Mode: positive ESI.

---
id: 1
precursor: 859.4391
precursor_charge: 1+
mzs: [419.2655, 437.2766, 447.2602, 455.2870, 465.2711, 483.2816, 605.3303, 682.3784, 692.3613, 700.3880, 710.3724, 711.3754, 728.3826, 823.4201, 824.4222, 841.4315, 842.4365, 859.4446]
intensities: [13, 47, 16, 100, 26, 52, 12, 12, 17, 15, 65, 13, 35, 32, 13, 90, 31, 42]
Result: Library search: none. No formula scored well. Mass differences fit H2O to 841.4315, 2 H2O to 823.4201. tR 298 s.

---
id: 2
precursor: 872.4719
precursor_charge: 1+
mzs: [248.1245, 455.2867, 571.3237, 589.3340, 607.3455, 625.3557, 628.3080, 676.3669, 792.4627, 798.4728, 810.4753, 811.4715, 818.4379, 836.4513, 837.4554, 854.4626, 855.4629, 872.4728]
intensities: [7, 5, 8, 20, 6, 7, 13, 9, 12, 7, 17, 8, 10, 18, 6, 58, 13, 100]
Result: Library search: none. No formula scored well. Mass differences fit H2O to 854.4626, 2 H2O to 836.4513, C2H2O3 to 798.4728. tR 293 s.

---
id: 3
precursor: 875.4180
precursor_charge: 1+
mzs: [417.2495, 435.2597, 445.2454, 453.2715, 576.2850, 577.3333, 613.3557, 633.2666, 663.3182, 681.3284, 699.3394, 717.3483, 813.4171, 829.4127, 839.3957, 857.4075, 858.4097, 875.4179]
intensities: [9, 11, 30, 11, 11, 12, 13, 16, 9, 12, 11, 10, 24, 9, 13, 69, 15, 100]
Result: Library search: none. No formula scored well. Mass differences fit H2O to 857.4075, 2 H2O to 839.3957, CH2O2 to 829.4127. tR 289 s.

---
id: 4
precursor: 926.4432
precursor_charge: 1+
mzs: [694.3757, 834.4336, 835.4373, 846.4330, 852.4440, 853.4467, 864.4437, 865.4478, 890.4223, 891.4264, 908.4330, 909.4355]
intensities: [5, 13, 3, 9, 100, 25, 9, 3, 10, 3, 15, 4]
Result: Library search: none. No formula scored well. Mass differences fit H2O to 908.4330, 2 H2O to 890.4223, C2H2O3 to 852.4440. tR 292 s.

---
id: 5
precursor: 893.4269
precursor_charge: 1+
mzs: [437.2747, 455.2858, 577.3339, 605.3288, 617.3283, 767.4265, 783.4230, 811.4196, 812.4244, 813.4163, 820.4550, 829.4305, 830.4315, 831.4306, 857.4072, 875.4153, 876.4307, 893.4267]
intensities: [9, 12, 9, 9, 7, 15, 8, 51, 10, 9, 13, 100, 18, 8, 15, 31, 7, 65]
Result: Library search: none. No formula scored well. Mass differences fit H2O to 875.4153, 2 H2O to 857.4072. tR 292 s.

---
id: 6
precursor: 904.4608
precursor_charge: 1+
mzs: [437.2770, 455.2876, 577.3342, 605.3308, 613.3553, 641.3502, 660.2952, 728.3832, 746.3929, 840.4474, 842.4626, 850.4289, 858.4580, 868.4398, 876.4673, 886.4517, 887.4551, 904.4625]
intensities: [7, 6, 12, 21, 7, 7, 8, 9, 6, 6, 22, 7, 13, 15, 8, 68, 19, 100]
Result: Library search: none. No formula scored well. Mass differences fit H2O to 886.4517, CO to 876.4673, 2 H2O to 868.4398, CH2O2 to 858.4580. tR 288 s.

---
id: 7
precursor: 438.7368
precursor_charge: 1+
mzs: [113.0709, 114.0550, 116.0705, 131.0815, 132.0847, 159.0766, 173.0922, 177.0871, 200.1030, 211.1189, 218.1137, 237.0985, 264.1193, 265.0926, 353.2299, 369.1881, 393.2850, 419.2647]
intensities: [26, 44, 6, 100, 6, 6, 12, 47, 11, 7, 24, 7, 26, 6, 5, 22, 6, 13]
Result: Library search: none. No formula scored well. By mass alone: 173.0922 C7H13N2O3+, 159.0766 C6H11N2O3+, 131.0815 C5H11N2O2+, 116.0705 C5H10NO2+, 114.0550 C5H8NO2+, 113.0709 C5H9N2O+. tR 294 s.

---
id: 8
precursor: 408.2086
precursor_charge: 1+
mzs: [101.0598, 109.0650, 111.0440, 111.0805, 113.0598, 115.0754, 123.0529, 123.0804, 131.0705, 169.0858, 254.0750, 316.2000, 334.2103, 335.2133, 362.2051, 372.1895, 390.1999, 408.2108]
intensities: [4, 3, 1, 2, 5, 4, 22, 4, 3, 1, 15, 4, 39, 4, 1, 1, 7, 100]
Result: Likely formula C18H31N3O6 ([M+Na]+, ion C18H31N3NaO6+). This ion alone may not settle the call. tR 286 s.
Fragment ions: 101.0598 C5H9O2+; 109.0650 C7H9O+; 111.0805 C7H11O+; 113.0598 C6H9O2+; 115.0754 C6H11O2+; 123.0529 C4H8N2NaO+; 123.0804 C8H11O+; 131.0705 C6H11O3+; 254.0750 C8H13N3NaO5+; 316.2000 C16H27N3NaO2+ loss of C2H4O4; 334.2103 C16H29N3NaO3+ loss of C2H2O3; 390.1999 C18H29N3NaO5+ loss of H2O; 408.2108 C18H31N3NaO6+ (precursor)

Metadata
Species: Variovorax sp. OK212
Mass spectrometer: Q Exactive
Preparation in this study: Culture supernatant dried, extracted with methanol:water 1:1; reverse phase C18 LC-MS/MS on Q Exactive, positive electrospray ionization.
This injection: strain: Variovorax sp. OK212; material: culture supernatant; medium: R2A; method: C18 reverse phase, positive mode, Q Exactive; extract: methanol-water (1:1)
Study: Populus trees 153 microbial isolates
